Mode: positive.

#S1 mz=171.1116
TALL (> 20 %)	86.0962 [C5H12N+] 171.1117 [C8H15N2O2+ precursor]
MEDIUM (5–20 %)	114.0902 [C6H12NO+] 126.0898 [C7H12NO+] 143.1194
SHORT (≤ 5 %)	75.0492 87.0520 97.0642 [C6H9O+] 98.0957 [C6H12N+] 114.0386 125.9836 127.0933 138.0790 [C7H10N2O+•] 140.9487
Which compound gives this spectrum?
Likely formula C8H14N2O2 ([M+H]+, ion C8H15N2O2+). Class: Carboxylic acids and derivatives. A better scan would help confirm this. (p = 0.90). It comes off at 1.0 min.
Possible structures for C8H14N2O2 [M+H]+ (probability): CCC(C)C1NC(=O)CNC1=O 0.19; 3-(2-methylpropyl)piperazine-2,5-dione, CC(C)CC1NC(=O)CNC1=O 0.14; 3,3-diethylpiperazine-2,5-dione, CCC1(CC)NC(=O)CNC1=O 0.06; 3-butylpiperazine-2,5-dione, CCCCC1NC(=O)CNC1=O 0.04; not listed 0.57

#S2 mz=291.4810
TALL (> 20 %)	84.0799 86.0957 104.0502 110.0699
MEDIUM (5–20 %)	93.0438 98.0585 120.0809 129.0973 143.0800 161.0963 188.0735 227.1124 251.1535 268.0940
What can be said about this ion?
Low-mass fragments fit 86.0957 C5H12N+, 84.0799 C5H10N+. Often a marker: 86.0957 (leucine or isoleucine immonium), 84.0799 (lysine or pipecolate immonium); isomers are possible. It comes off at 1.0 min.

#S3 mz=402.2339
TALL (> 20 %)	86.0955 [C5H12N+] 129.1004 133.0584 143.1181 [C7H15N2O+] 171.1108 232.1286 [C9H18N3O4+] 270.1760 [C8H24N5O5+] 402.2344 [C17H32N5O6+ precursor]
MEDIUM (5–20 %)	187.1069 [C8H15N2O3+] 235.1064 271.1853 289.1448 385.2156 400.2169
What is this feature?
Ion formula probably C17H32N5O6+. (p = 0.55). It comes off at 1.0 min.

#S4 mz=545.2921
TALL (> 20 %)	119.0795 143.0788 215.1381 [C10H19N2O3+] 230.1126 [C9H16N3O4+] 316.1849 [C14H26N3O5+] 331.1624 375.1510 [C14H23N4O8+] 527.2744
MEDIUM (5–20 %)	86.0946 140.0692 185.0922 [C8H13N2O3+] 195.0739 417.1764 [C20H25N4O6+] 528.2784
What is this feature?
Likely formula C23H40N6O9 ([M+H]+, ion C23H41N6O9+). (p = 0.79). It comes off at 1.0 min.

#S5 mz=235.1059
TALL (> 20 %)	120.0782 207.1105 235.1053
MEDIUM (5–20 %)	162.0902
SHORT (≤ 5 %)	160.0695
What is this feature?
Composition C12H15N2O3+; not identified further. A better scan would help confirm this. It comes off at 1.1 min.

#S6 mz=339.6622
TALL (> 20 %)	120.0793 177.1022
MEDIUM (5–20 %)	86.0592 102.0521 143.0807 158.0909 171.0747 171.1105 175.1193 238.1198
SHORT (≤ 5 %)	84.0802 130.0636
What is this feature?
Low-mass fragments fit 86.0592 C4H8NO+. It comes off at 1.1 min.

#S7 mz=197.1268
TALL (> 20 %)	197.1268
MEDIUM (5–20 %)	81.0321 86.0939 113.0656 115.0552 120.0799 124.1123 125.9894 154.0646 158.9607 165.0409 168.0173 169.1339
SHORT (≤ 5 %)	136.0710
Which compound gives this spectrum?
Composition C10H17N2O2+; not identified further. A better scan would help confirm this. It comes off at 1.1 min.

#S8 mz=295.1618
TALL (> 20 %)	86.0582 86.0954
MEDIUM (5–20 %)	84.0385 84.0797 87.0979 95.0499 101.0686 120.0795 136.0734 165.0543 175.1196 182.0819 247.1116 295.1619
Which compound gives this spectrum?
Low-mass fragments fit 95.0499 C6H7O+, 86.0954 C5H12N+, 84.0797 C5H10N+. Often a marker: 86.0954 (leucine or isoleucine immonium); isomers are possible. It comes off at 1.1 min.

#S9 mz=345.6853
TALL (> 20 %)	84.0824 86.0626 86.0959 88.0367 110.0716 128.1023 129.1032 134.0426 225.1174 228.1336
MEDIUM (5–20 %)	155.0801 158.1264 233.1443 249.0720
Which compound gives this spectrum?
Low-mass fragments fit 86.0959 C5H12N+. Often a marker: 86.0959 (leucine or isoleucine immonium); isomers are possible. It comes off at 1.1 min.

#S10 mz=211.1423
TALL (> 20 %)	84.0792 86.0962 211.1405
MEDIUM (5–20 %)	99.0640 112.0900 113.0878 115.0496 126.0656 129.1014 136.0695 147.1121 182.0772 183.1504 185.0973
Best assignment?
Low-mass fragments fit 147.1121 C6H15N2O2+, 115.0496 C4H7N2O2+, 86.0962 C5H12N+. Often a marker: 86.0962 (leucine or isoleucine immonium); isomers are possible. It comes off at 1.1 min.

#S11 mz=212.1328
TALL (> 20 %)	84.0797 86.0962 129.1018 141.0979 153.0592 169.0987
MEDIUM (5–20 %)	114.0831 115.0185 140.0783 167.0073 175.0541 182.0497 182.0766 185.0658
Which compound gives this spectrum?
Losses from the precursor: C3H9N to 153.0592. It comes off at 1.1 min.

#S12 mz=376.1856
TALL (> 20 %)	116.0695 [C5H10NO2+] 136.0741 [C8H10NO+] 233.1265 [C13H17N2O2+] 261.1203 279.1312 [C14H19N2O4+]
MEDIUM (5–20 %)	234.1299 262.1283 376.1848 [C19H26N3O5+ precursor]
What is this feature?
[M+H]+ of C19H25N3O5; probably Pro-Tyr-Pro, O=C(NC(Cc1ccc(O)cc1)C(=O)N1CCCC1C(=O)O)C1CCCN1 or a near isomer. (p = 0.73). It comes off at 1.1 min.
Possible structures for C19H25N3O5 [M+H]+ (probability): Pro-Tyr-Pro, O=C(NC(Cc1ccc(O)cc1)C(=O)N1CCCC1C(=O)O)C1CCCN1 0.73; not listed 0.27

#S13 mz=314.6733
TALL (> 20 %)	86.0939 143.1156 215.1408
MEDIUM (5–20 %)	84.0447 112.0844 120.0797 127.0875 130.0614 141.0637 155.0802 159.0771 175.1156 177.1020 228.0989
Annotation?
Low-mass fragments fit 84.0447 C4H6NO+. It comes off at 1.2 min.

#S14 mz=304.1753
TALL (> 20 %)	245.1272 [C14H17N2O2+] 304.1766 [C15H22N5O2+ precursor]
MEDIUM (5–20 %)	86.0953 [C5H12N+] 91.0547 [C7H7+] 104.0513 120.0795 147.0870 [C4H11N4O2+] 182.0815 205.1003 217.1300 [C11H15N5+•] 227.1687 244.1358 287.1576 288.1490
What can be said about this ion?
[M+H]+ of C15H21N5O2; probably N=C(N)NCCCC1NC(=O)C(Cc2ccccc2)NC1=O or a near isomer. Class: Carboxylic acids and derivatives. A better scan would help confirm this. (p = 0.71). It comes off at 1.2 min.
Possible structures for C15H21N5O2 [M+H]+ (probability): N=C(N)NCCCC1NC(=O)C(Cc2ccccc2)NC1=O 0.71; not listed 0.29

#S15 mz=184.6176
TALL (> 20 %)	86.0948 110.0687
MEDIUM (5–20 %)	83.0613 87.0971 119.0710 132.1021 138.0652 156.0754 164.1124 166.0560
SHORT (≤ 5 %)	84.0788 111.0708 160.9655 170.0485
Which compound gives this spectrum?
Unassigned. It comes off at 1.2 min.

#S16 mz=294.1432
TALL (> 20 %)	84.0794 [C5H10N+] 86.0599 [C4H8NO+] 86.0946 110.0712 [C5H8N3+] 120.0793 136.0753 [C8H10NO+] 166.0848 [C9H12NO2+] 171.0389 [C6H7N2O4+] 182.0805 [C9H12NO3+] 284.1234 290.1381
MEDIUM (5–20 %)	114.0954 127.0840 128.0708 [C6H10NO2+]
What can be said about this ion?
Likely formula C14H19N3O4 ([M+H]+, ion C14H20N3O4+). A better scan would help confirm this. (p = 0.75). It comes off at 1.2 min.
Possible structures for C14H19N3O4 [M+H]+ (probability): Gln-Phe, NC(=O)CCC(N)C(=O)NC(Cc1ccccc1)C(=O)O 0.08; Ala-Gly-Phe, CC(N)C(=O)NCC(=O)NC(Cc1ccccc1)C(=O)O 0.05; not listed 0.87

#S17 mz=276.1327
TALL (> 20 %)	120.0800 231.1100 259.1081 [C14H15N2O3+]
MEDIUM (5–20 %)	84.0421 86.0920 121.0810 157.1372 170.0930 186.0912 [C12H12NO+] 211.1328 232.1137 276.1289
SHORT (≤ 5 %)	129.1025 [C6H13N2O+] 135.0943
What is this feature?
Likely formula C14H17N3O3 ([M+H]+, ion C14H18N3O3+). A better scan would help confirm this. (p = 0.84). It comes off at 1.2 min.

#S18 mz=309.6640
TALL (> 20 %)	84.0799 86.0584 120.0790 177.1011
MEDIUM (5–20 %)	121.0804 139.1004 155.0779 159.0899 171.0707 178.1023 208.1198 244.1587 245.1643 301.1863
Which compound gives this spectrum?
Low-mass fragments fit 84.0799 C5H10N+. Often a marker: 84.0799 (lysine or pipecolate immonium); isomers are possible. It comes off at 1.2 min.

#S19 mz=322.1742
TALL (> 20 %)	120.0788 219.1489 [C13H19N2O+] 223.1065 [C11H15N2O3+]
MEDIUM (5–20 %)	86.0961 [C5H12N+] 121.0821 130.0501 [C5H8NO3+] 166.0861 [C9H12NO2+] 177.1029 [C10H13N2O+] 220.1535 227.1196 231.1215 247.1466 261.1183 292.1593
Annotation?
Likely formula C16H23N3O4 ([M+H]+, ion C16H24N3O4+). (p = 0.79). It comes off at 1.3 min.
Possible structures for C16H23N3O4 [M+H]+ (probability): Phe-Val-Gly, CC(C)C(NC(=O)C(N)Cc1ccccc1)C(=O)NCC(=O)O 0.14; Val-Gly-Phe, CC(C)C(N)C(=O)NCC(=O)NC(Cc1ccccc1)C(=O)O 0.07; Phe-Gly-Val, CC(C)C(NC(=O)CNC(=O)C(N)Cc1ccccc1)C(=O)O 0.06; Val-Phe-Gly, CC(C)C(N)C(=O)NC(Cc1ccccc1)C(=O)NCC(=O)O 0.05; not listed 0.68

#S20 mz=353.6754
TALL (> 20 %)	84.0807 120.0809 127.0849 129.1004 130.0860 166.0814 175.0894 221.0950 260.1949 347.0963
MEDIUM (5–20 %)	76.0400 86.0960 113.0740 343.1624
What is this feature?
Low-mass fragments fit 86.0960 C5H12N+, 84.0807 C5H10N+, 76.0400 C2H6NO2+. Often a marker: 84.0807 (lysine or pipecolate immonium); isomers are possible. It comes off at 1.3 min.

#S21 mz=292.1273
TALL (> 20 %)	146.0592 [C9H8NO+] 188.0684 205.0959 [C11H13N2O2+] 292.1274 [C14H18N3O4+ precursor]
MEDIUM (5–20 %)	115.0525 119.0475 136.0730 143.0679 144.0798 [C10H10N+] 160.0735 170.0596 [C11H8NO+] 189.0729 246.1213 [C13H16N3O2+] 274.1178 [C14H16N3O3+]
Annotation?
Composition C14H18N3O4+; not identified further. Class: Carboxylic acids and derivatives. (p = 1.00). It comes off at 1.3 min.

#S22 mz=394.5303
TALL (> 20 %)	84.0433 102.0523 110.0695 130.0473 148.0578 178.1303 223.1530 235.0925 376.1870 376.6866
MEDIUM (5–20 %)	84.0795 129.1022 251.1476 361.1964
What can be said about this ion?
Low-mass fragments fit 84.0795 C5H10N+. Often a marker: 84.0795 (lysine or pipecolate immonium); isomers are possible. It comes off at 1.3 min.

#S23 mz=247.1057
TALL (> 20 %)	156.0789 205.0956 [C11H13N2O2+] 230.0810 [C13H12NO3+]
MEDIUM (5–20 %)	86.0984 120.0791 128.0583 129.0602 155.0707 [C8H11O3+] 170.0665 174.0930 177.0941 188.0699 [C11H10NO2+] 201.0980 247.1018
Identity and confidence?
Likely formula C13H14N2O3 ([M+H]+, ion C13H15N2O3+). A better scan would help confirm this. (p = 0.80). It comes off at 1.3 min.
Possible structures for C13H14N2O3 [M+H]+ (probability): N-Acetyltryptophan, CC(=O)NC(Cc1c[nH]c2ccccc12)C(=O)O 0.09; NC1CCc2cccc3c2N(C1=O)C(C(=O)O)C3 0.06; not listed 0.85

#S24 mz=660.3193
TALL (> 20 %)	171.0766 [C7H11N2O3+] 373.2065 374.2105 571.2715 [C24H39N6O10+] 572.2689 [C23H38N7O10+] 660.3187 [C27H46N7O12+ precursor]
MEDIUM (5–20 %)	86.0960 [C5H12N+] 143.0816 [C6H11N2O2+] 143.1142 243.0975 256.1650 [C12H22N3O3+] 419.1948 573.2737 657.3270
Identity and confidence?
Likely formula C27H45N7O12 ([M+H]+, ion C27H46N7O12+). (p = 0.90). It comes off at 1.3 min.

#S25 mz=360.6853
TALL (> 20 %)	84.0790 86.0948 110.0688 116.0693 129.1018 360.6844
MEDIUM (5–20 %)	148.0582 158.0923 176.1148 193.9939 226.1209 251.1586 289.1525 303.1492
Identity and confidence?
Low-mass fragments fit 116.0693 C5H10NO2+. It comes off at 1.4 min.

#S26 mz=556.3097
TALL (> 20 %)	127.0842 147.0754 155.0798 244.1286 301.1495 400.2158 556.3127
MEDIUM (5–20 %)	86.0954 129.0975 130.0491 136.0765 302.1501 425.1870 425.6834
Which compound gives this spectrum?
Low-mass fragments fit 147.0754 C5H11N2O3+, 136.0765 C8H10NO+, 130.0491 C5H8NO3+, 86.0954 C5H12N+. Often a marker: 136.0765 (tyrosine immonium), 86.0954 (leucine or isoleucine immonium); isomers are possible. It comes off at 1.4 min.

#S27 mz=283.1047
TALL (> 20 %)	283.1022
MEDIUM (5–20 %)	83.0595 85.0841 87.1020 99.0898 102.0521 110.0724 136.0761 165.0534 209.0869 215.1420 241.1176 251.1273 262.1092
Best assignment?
Ion formula probably C14H16N2NaO3+. Another ion of the same compound would help confirm this. It comes off at 1.4 min.

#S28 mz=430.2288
TALL (> 20 %)	86.0599 [C4H8NO+] 302.1701 [C13H24N3O5+]
MEDIUM (5–20 %)	86.0963 [C5H12N+] 127.0856 [C6H11N2O+] 143.0791 155.0817 [C7H11N2O2+] 169.1297 171.0746 [C5H9N5O2+•] 187.1063 [C8H15N2O3+] 189.1211 245.1130 [C10H17N2O5+] 272.1613 303.1723 428.2455
Which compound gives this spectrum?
Likely formula C18H31N5O7 ([M+H]+, ion C18H32N5O7+). Class: Carboxylic acids and derivatives. A better scan would help confirm this. (p = 0.91). It comes off at 1.4 min.
Possible structures for C18H31N5O7 [M+H]+ (probability): CC(C)CC(NC(=O)CN)C(=O)N1CC(O)CC1C(=O)NCC(=O)NC(C)C(=O)O (in silico) 0.08; CCC(C)C(NC(=O)CN)C(=O)N1CC(O)CC1C(=O)NCC(=O)NC(C)C(=O)O (in silico) 0.03; not listed 0.89

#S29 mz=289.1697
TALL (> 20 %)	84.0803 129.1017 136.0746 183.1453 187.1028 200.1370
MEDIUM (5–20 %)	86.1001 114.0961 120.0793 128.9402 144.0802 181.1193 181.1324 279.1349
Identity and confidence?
Low-mass fragments fit 144.0802 C10H10N+, 84.0803 C5H10N+. Often a marker: 84.0803 (lysine or pipecolate immonium); isomers are possible. It comes off at 1.4 min.

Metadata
Species named by the depositors: Homo sapiens
Acquired on: maXis
Material: culture supernatant
Setting: anaerobic
Method: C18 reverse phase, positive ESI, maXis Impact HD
Strain: Bacteroides ovatus 3 8 47FAA
Medium: brain heart infusion broth
Extract: SPE, 100% methanol elution
Study: HMP cultures full set
Tags: bacteria, cultures, gut
MassIVE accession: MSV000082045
